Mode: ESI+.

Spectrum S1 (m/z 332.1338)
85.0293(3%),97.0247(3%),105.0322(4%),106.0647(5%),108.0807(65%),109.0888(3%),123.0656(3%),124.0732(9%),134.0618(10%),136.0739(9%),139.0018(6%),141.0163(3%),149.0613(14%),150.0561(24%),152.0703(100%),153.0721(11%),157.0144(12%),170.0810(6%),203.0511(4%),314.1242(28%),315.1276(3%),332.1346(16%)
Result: Precursor loses H2O to 314.1242, C6H12O6 to 152.0703. Tentatively Pyridoxine + O-Hex, Cc1ncc(COC2OC(CO)C(O)C(O)C2O)c(CO)c1O or a related isomer (C14H21NO8, [M+H]+). (p = 0.66). RT = 0.3 min.
Candidates for C14H21NO8 [M+H]+, with the chance of each: 23% Pyridoxine + O-Hex, Cc1ncc(COC2OC(CO)C(O)C(O)C2O)c(CO)c1O; 6% Cc1ncc(COCC2OC(O)C(O)C(O)C2O)c(CO)c1O; 4% Cc1ncc(COC2(CO)OC(CO)C(O)C2O)c(CO)c1O; 67% not listed

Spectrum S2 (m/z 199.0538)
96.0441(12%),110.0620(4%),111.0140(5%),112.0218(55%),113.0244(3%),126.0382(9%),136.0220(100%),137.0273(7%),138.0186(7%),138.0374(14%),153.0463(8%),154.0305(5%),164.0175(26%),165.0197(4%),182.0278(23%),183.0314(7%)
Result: Precursor loses NH3 to 182.0278, H2O + NH3 to 164.0175. [M+H]+ of C8H10N2O2S; best candidate, uncertain: 2-amino-3-pyridin-2-ylsulfanylpropanoic acid, NC(CSc1ccccn1)C(=O)O. (p = 0.54). RT = 0.5 min.
Candidates for C8H10N2O2S [M+H]+, with the chance of each: 54% 2-amino-3-pyridin-2-ylsulfanylpropanoic acid, NC(CSc1ccccn1)C(=O)O; 46% not listed

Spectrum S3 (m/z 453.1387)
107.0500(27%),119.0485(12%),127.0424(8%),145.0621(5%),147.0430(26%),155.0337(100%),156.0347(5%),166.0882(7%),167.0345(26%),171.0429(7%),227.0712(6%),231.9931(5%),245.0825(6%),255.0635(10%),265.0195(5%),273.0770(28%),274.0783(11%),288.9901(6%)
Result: Precursor loses C6H12O6 to 273.0770. Likely formula C21H24O11 ([M+H]+, ion C21H25O11+). (p = 0.73). RT = 0.5 min.
Candidates for C21H24O11 [M+H]+, with the chance of each: 19% Leucopelargonidin 3-O-glucoside, OCC1OC(OC2C(O)c3c(O)cc(O)cc3OC2c2ccc(O)cc2)C(O)C(O)C1O; 11% Precarthamin, OCC1OC(Oc2c(O)cc(O)c(C(O)C=Cc3ccc(O)cc3)c2O)C(O)C(O)C1O; 4% OCC1OC(Oc2cc3c(c(O)c2O)CC(O)C(c2ccc(O)cc2)O3)C(O)C(O)C1O (in silico); 66% not listed

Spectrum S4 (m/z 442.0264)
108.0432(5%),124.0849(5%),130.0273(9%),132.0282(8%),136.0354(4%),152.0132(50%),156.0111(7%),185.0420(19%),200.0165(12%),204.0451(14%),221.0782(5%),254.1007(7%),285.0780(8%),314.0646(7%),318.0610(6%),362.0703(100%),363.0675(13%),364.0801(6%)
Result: Precursor loses SO3 to 362.0703. [M+Na]+ of C12H21NO9S3; best candidate, uncertain: CSC=CCCC(=NOS(=O)(=O)O)SC1OC(CO)C(O)C(O)C1O. (p = 0.59). RT = 1.0 min.
Candidates for C12H21NO9S3 [M+Na]+, with the chance of each: 59% CSC=CCCC(=NOS(=O)(=O)O)SC1OC(CO)C(O)C(O)C1O; 41% not listed

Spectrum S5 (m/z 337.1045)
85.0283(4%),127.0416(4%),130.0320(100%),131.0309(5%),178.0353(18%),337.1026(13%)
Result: Composition C18H18NaO5+; not identified further. Another ion of the same compound would help confirm this. Much of the strong signal is not assigned to this ion. RT = 1.1 min

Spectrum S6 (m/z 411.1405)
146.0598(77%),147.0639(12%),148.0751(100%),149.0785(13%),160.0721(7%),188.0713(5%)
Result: No confident formula. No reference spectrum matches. RT = 1.4 min

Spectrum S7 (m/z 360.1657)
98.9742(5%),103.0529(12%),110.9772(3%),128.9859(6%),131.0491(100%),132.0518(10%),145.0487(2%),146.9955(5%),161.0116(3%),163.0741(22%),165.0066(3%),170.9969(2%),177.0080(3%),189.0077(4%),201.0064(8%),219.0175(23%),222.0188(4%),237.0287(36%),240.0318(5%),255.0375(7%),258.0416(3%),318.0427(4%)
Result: Tentatively coniferin, COc1cc(C=CCO)ccc1OC1OC(CO)C(O)C(O)C1O or a related isomer (C16H22O8, [M+NH4]+). Another ion of the same compound would help confirm this. (p = 0.67). RT = 1.8 min

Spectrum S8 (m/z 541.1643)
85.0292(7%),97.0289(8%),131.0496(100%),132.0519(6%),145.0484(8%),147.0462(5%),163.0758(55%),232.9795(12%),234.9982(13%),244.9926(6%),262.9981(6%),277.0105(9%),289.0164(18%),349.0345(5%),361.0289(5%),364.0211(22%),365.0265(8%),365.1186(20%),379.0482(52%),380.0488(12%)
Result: Small ions: 97.0289 C5H5O2+, 85.0292 C4H5O2+. No confident formula. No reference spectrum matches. RT = 1.8 min

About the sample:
Source given for the study: food metagenome
MS platform: maXis
Preparation in this study: Global FoodOmics ethanol extraction; C18 reversed-phase UHPLC; Bruker maXis Impact QTOF, positive polarity data-dependent LC-MS/MS.
Food type: Radish_raw
Method: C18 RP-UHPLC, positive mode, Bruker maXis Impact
Setting: food
Extract: ethanol
Material: radish root
Study: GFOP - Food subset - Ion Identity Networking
